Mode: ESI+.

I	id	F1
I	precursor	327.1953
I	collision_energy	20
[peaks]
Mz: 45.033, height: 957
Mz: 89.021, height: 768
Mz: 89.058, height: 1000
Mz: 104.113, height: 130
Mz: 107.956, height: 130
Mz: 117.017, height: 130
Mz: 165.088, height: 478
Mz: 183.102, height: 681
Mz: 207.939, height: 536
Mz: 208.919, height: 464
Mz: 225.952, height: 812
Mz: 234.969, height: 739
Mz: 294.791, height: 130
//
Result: By mass alone: 89.058 C4H9O2+, 89.021 C3H5O3+, 45.033 C2H5O+. Commonly read as 89.058 (polyethylene glycol unit), though other structures fit. No confident formula. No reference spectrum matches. Eluted at 37 s.

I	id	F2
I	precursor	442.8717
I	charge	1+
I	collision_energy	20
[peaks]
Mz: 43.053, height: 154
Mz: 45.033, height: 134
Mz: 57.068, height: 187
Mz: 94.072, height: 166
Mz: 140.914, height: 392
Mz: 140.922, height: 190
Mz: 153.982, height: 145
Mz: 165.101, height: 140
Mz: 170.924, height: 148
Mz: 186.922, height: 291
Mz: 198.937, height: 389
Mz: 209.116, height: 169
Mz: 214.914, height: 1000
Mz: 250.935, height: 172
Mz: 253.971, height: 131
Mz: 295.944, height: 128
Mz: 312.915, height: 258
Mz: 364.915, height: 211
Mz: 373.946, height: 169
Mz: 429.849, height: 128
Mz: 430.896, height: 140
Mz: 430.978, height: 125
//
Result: Likely inorganic or metal-containing ion. Estimated probability 0.65. Eluted at 44 s.

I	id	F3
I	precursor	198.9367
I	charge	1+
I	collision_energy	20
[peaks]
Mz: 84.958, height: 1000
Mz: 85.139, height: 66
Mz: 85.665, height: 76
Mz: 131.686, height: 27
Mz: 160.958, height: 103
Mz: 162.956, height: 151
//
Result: Likely inorganic or metal-containing ion. A better scan would help confirm this. Estimated probability 0.78. Eluted at 45 s.

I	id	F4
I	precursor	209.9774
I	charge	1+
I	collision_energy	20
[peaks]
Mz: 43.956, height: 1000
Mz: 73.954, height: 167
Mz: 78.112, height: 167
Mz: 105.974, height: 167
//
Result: Likely inorganic or metal-containing ion. Estimated probability 0.65. Eluted at 69 s.

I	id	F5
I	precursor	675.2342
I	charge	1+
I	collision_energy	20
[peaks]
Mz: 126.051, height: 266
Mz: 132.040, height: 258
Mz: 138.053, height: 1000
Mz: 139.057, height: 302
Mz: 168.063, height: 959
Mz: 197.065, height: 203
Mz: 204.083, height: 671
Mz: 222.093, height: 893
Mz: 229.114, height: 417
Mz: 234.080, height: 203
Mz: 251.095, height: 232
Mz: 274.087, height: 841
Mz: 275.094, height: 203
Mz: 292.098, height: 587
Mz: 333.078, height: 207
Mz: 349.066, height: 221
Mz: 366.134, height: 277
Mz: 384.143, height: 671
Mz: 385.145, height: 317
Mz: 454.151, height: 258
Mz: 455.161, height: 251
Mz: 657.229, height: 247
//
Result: Neutral losses: H2O to 657.229. [M+H]+ of C25H42N2O19; probably 6'-SLN, CC(=O)NC1C(O)OC(CO)C(OC2OC(COC3(C(=O)O)CC(O)C(NC(C)=O)C(C(O)C(O)CO)O3)C(O)C(O)C2O)C1O or a near isomer. Estimated probability 0.90. Eluted at 85 s.
Possible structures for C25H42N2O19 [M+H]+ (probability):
  6'-SLN, CC(=O)NC1C(O)OC(CO)C(OC2OC(COC3(C(=O)O)CC(O)C(NC(C)=O)C(C(O)C(O)CO)O3)C(O)C(O)C2O)C1O, p=0.25
  Adgggg, CC(=O)NC1C(O)CC(OC2C(O)C(CO)OC(OC3C(O)C(CO)OC(O)C3NC(C)=O)C2O)(C(=O)O)OC1C(O)C(O)CO, p=0.06
  CC(=O)NC1C(O)OC(COC2(C(=O)O)CC(O)C(NC(C)=O)C(C(O)C(O)CO)O2)C(OC2OC(CO)C(O)C(O)C2O)C1O, p=0.04
  not listed, p=0.65

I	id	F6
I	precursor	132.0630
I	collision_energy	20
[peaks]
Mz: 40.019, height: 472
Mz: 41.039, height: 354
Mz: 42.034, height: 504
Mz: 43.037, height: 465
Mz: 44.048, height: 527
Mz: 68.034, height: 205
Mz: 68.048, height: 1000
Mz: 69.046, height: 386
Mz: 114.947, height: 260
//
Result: Neutral losses: CH2O2 + H2O to 68.048. Ion formula probably C5H10NO3+. A better scan would help confirm this. Estimated probability 0.87. Eluted at 88 s.
Possible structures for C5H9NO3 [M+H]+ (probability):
  4-hydroxyproline, O=C(O)C1CC(O)CN1, p=0.16
  not listed, p=0.84

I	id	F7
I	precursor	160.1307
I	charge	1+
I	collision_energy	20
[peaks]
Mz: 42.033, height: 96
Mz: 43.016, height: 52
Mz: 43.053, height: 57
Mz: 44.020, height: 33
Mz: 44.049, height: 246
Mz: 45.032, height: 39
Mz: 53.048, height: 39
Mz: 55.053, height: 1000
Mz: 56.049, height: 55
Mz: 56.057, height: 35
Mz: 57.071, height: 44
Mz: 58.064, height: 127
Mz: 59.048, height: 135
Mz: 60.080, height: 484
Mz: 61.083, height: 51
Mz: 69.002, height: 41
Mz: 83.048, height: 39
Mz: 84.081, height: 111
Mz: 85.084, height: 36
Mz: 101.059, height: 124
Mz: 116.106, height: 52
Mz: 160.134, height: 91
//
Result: Neutral losses: C3H9N to 101.059. Ion formula probably C8H18NO2+. Estimated probability 0.76. Eluted at 89 s.

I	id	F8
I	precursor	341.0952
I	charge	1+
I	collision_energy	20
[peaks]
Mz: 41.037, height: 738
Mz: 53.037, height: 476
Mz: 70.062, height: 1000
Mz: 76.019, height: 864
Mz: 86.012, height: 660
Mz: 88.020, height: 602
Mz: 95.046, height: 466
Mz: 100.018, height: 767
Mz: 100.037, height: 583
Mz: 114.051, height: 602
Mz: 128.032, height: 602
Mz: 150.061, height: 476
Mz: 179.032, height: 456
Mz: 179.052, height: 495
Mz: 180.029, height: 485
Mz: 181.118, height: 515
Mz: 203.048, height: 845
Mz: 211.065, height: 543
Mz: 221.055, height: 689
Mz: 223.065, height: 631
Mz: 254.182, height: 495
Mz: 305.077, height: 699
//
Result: Neutral losses: 2 H2O to 305.077. By mass alone: 41.037 C3H5+. No confident formula. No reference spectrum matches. Eluted at 90 s.

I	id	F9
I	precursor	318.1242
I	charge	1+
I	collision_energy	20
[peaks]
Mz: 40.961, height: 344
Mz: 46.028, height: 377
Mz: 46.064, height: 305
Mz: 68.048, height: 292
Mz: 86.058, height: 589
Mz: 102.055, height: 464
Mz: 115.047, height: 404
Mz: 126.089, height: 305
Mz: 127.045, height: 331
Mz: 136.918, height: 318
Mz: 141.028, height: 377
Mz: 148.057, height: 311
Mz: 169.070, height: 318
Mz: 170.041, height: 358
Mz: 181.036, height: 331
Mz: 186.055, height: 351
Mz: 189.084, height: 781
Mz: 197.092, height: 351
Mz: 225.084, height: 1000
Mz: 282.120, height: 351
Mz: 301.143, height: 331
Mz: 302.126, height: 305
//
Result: Neutral losses: C5H7NO3 to 189.084, C8H13NO5 to 115.047. By mass alone: 102.055 C4H8NO2+, 86.058 C4H8NO+, 46.064 C2H8N+. No confident formula. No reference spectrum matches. Eluted at 93 s.

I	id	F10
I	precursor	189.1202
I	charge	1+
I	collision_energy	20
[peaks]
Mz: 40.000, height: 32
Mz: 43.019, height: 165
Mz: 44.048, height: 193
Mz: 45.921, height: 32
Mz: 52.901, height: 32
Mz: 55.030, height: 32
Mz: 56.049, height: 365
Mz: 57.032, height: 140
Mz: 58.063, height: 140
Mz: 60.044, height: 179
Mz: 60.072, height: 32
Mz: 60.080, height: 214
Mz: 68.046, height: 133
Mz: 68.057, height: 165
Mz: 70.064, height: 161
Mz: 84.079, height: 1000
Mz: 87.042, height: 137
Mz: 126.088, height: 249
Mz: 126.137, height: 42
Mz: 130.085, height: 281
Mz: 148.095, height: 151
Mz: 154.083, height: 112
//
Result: Neutral losses: H2O + NH3 to 154.083, C5H7NO3 to 60.080. Ion formula probably C8H17N2O3+. Likely class: Carboxylic acids and derivatives. Estimated probability 0.73. Eluted at 97 s.
Possible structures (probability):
  N-alpha-acetyllysine, CC(=O)NC(CCCCN)C(=O)O as [M+H]+, p=0.25
  1-acetylpiperidine-2-carboxylic acid, CC(=O)N1CCCCC1C(=O)O as [M+NH4]+, p=0.09
  not listed, p=0.66

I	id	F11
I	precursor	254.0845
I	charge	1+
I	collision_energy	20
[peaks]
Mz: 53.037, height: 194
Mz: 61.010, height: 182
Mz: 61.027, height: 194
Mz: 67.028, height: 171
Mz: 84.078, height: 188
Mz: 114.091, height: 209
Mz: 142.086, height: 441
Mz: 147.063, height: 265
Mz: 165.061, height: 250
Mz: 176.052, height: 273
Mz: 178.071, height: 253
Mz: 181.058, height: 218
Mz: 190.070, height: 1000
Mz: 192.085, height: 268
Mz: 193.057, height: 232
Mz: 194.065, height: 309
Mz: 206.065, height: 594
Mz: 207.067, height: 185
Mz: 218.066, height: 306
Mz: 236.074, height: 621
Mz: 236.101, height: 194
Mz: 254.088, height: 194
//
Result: Neutral losses: H2O to 236.074, C2H4O2 to 194.065, CH2O2 + H2O to 190.070. By mass alone: 84.078 C5H10N+, 67.028 C3H3N2+, 61.027 C2H5O2+. Commonly read as 84.078 (lysine or pipecolate immonium), though other structures fit. No confident formula. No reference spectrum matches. Eluted at 111 s.

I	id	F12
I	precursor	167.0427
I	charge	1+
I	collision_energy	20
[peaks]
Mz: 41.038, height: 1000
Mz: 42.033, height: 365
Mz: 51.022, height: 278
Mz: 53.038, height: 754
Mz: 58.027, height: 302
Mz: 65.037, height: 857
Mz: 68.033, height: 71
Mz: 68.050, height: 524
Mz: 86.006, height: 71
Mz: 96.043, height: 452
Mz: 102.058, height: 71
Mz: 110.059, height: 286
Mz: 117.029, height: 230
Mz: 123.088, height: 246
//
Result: Formula candidates: C7H7N2O3+ (score 0.74, explains 78%). If right, neutral C7H6N2O3, [M+H]+. Assuming C7H7N2O3+: main product ions: 96.043 C5H6NO+, 68.050 C4H6N+, 65.037 C5H5+, 53.038 C4H5+, 42.033 C2H4N+, 41.038 C3H5+. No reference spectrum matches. Eluted at 112 s.

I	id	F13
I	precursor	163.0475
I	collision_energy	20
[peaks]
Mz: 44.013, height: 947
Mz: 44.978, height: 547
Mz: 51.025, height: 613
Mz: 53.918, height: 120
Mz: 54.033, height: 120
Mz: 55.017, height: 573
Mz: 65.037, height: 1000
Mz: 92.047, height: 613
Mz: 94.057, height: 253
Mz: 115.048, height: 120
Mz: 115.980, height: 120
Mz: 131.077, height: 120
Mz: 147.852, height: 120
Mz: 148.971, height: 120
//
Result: Ion formula probably C8H7N2O2+. May be an in-source fragment. Much of the strong signal is not assigned to this ion. Eluted at 114 s.

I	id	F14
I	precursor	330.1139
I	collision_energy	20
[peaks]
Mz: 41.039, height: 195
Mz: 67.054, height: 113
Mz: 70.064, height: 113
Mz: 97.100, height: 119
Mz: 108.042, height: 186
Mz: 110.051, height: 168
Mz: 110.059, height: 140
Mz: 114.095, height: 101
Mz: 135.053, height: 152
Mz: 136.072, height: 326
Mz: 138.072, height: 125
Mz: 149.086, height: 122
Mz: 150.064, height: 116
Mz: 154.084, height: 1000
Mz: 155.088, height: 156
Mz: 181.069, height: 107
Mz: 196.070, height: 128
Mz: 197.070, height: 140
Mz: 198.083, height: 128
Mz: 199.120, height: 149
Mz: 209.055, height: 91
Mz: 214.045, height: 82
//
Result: Neutral losses: C6H8O6 to 154.084. Ion formula probably C12H21NNaO8+. Another ion of the same compound would help confirm this. Estimated probability 0.71. Eluted at 125 s.

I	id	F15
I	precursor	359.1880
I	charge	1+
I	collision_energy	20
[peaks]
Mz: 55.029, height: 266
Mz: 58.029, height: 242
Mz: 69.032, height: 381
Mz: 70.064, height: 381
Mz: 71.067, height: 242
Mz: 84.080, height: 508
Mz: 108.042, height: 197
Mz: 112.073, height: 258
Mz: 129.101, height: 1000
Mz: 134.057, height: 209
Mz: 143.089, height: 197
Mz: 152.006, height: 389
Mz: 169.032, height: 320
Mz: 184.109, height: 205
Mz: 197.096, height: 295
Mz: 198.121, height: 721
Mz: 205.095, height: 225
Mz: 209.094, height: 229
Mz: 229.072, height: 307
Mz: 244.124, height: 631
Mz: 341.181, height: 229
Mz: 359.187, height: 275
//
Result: By mass alone: 84.080 C5H10N+, 70.064 C4H8N+, 55.029 C2H3N2+. Commonly read as 84.080 (lysine or pipecolate immonium), 70.064 (proline immonium), though other structures fit. No confident formula. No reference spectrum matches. Eluted at 127 s.

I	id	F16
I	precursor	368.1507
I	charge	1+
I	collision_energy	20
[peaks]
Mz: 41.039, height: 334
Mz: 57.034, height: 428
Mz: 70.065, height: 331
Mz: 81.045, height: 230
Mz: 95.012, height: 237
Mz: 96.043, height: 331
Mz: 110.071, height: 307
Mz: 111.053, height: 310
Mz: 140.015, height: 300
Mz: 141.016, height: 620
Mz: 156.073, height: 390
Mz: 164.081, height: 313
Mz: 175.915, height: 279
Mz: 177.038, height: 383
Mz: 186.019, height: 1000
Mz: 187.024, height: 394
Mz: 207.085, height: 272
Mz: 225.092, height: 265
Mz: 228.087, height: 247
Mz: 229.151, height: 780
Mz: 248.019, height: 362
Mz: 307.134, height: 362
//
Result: By mass alone: 70.065 C4H8N+, 57.034 C3H5O+, 41.039 C3H5+. Commonly read as 70.065 (proline immonium), though other structures fit. No confident formula. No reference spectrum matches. Eluted at 128 s.

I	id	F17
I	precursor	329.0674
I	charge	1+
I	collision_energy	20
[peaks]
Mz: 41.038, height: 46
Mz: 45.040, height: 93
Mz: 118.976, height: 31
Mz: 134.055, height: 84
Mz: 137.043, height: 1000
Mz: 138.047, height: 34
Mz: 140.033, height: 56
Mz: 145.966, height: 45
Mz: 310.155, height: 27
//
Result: Formula candidates: C15H13N4O3S+ (score 0.35, explains 78%). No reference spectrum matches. Eluted at 138 s.

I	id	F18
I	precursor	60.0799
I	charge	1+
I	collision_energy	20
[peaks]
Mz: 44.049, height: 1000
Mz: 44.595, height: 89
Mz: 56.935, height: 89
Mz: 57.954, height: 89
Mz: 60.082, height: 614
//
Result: Ion formula probably C3H10N+. May be an in-source fragment. Estimated probability 0.62. Eluted at 139 s.

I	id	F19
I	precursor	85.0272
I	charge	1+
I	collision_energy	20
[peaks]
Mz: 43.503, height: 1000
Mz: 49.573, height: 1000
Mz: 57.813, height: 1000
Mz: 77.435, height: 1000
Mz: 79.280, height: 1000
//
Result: Ion formula C4H5O2+; adduct and structure open. May be an in-source fragment. Eluted at 139 s.

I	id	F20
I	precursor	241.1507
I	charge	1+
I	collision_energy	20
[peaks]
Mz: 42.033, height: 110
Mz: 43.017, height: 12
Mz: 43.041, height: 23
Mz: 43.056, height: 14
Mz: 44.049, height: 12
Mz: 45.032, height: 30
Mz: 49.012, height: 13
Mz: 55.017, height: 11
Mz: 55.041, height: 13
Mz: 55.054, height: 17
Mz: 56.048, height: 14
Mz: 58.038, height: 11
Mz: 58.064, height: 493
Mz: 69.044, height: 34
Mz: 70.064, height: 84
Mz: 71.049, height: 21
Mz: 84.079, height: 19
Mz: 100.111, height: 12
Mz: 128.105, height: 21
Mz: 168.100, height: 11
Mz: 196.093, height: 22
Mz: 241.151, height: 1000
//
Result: Peaks explained: 58.064 C3H8N+, 42.033 C2H4N+. Ion formula probably C12H21N2O3+. Estimated probability 0.88. Eluted at 143 s.

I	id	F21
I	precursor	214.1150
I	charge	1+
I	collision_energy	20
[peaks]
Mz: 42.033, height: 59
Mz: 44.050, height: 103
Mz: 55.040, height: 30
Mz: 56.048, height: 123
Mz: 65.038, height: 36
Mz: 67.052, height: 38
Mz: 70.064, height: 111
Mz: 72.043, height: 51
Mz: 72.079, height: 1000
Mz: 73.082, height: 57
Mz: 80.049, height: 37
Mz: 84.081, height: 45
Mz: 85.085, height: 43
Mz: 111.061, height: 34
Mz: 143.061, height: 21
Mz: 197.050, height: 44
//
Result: By mass alone: 72.079 C4H10N+, 70.064 C4H8N+, 56.048 C3H6N+. Formula candidates: C9H16N3O3+ (score 0.18, explains 80%). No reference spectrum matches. The spectrum may be mixed. Eluted at 150 s.

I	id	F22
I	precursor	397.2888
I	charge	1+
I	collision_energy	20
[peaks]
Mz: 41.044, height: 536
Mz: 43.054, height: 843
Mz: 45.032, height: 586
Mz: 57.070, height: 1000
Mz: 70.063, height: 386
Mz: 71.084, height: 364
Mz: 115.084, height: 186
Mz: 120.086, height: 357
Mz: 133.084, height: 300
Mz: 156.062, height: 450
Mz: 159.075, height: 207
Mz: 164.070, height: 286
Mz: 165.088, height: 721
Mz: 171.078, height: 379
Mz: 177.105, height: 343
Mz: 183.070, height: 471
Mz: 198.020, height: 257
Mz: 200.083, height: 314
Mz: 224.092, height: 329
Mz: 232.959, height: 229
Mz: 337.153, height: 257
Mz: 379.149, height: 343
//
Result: By mass alone: 57.070 C4H9+, 45.032 C2H5O+, 43.054 C3H7+. No confident formula. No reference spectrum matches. Eluted at 166 s.

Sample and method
Organism or sample type: Homo sapiens
Acquired on: Bruker TIMS tof MS
Material: urine
Extract: untreated raw urine
Sample: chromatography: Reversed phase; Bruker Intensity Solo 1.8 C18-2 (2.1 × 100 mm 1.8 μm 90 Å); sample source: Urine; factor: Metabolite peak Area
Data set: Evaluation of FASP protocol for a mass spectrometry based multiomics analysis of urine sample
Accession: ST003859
